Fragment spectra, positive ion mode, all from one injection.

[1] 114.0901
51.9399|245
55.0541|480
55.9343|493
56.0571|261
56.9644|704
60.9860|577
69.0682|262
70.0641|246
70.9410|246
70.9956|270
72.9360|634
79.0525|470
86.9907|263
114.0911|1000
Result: C6H12NO+; most likely C6H11NO as [M+H]+. No structure assigned. Some main peaks are unassigned, so the spectrum may be mixed. Elutes at 782 s.

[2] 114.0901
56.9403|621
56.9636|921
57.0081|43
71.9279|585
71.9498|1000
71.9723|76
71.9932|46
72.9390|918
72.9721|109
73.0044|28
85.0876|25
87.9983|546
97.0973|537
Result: Tentative composition C6H12NO+. A better scan would help confirm this. Some main peaks are unassigned, so the spectrum may be mixed. Elutes at 776 s.

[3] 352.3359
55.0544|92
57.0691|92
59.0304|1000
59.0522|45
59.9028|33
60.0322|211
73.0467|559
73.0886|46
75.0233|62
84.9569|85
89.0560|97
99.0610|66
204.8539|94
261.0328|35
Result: Fragments with one fitting formula: 57.0691 C4H9+, 55.0544 C4H7+. Elutes at 787 s.

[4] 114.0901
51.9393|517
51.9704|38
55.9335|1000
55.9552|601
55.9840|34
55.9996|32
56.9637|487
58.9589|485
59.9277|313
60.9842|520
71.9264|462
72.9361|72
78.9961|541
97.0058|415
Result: Tentative composition C6H12NO+. A better scan would help confirm this. Some main peaks are unassigned, so the spectrum may be mixed. Elutes at 789 s.

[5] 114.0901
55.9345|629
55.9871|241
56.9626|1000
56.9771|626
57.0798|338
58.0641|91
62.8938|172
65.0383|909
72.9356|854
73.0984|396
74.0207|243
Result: Tentative composition C6H12NO+. Some main peaks are unassigned, so the spectrum may be mixed. Elutes at 796 s.

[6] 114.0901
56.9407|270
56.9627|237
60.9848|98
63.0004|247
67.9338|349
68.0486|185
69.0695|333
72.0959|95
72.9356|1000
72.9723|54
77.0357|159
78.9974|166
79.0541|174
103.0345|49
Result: Composition C6H12NO+; not identified further. A better scan would help confirm this. Some main peaks are unassigned, so the spectrum may be mixed. Elutes at 775 s.

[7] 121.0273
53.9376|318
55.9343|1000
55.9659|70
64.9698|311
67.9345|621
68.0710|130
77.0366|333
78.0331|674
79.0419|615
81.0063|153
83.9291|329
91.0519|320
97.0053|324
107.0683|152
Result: Tentative composition C7H5O2+. A better scan would help confirm this. Some main peaks are unassigned, so the spectrum may be mixed. Elutes at 772 s.

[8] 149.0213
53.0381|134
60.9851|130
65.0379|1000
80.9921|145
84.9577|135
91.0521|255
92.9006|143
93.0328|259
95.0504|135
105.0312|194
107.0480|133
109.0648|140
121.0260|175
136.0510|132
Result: Tentative composition C8H5O3+. Elutes at 777 s.

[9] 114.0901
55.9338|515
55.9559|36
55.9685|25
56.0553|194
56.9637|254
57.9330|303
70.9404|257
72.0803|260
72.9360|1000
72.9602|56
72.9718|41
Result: Likely inorganic or metal-containing ion. Confidence 0.80. Elutes at 769 s.

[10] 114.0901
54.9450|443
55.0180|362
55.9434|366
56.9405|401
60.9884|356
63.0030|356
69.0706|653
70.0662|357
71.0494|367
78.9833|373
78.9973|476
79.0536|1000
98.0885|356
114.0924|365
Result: Tentative composition C6H12NO+. Some main peaks are unassigned, so the spectrum may be mixed. Elutes at 788 s.

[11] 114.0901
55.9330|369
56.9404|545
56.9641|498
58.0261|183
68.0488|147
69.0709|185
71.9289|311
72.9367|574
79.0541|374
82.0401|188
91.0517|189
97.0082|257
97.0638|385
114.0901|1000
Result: Tentative composition C6H12NO+. Some main peaks are unassigned, so the spectrum may be mixed. Elutes at 795 s.

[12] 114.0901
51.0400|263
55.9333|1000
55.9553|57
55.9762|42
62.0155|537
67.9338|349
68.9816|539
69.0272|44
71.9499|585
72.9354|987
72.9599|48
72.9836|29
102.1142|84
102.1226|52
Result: Tentative composition C6H12NO+. A better scan would help confirm this. Some main peaks are unassigned, so the spectrum may be mixed. Elutes at 783 s.

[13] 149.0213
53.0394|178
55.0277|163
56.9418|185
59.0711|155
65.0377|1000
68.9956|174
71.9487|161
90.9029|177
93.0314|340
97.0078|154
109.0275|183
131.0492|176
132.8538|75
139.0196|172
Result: Tentative composition C8H5O3+. A better scan would help confirm this. Elutes at 784 s.

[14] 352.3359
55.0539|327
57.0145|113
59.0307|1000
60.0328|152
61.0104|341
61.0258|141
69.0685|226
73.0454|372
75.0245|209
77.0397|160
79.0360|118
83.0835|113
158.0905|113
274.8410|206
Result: Fragments with one fitting formula: 69.0685 C5H9+, 55.0539 C4H7+. Elutes at 768 s.

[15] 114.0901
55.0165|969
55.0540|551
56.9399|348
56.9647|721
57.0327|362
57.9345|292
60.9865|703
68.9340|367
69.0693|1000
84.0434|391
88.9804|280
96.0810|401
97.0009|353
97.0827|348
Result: C6H12NO+; most likely C6H11NO as [M+H]+. No structure assigned. Some main peaks are unassigned, so the spectrum may be mixed. Elutes at 769 s.

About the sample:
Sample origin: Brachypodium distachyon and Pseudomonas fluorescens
MS platform: 6520 Quadrupole Time-of-Flight LC/MS
Study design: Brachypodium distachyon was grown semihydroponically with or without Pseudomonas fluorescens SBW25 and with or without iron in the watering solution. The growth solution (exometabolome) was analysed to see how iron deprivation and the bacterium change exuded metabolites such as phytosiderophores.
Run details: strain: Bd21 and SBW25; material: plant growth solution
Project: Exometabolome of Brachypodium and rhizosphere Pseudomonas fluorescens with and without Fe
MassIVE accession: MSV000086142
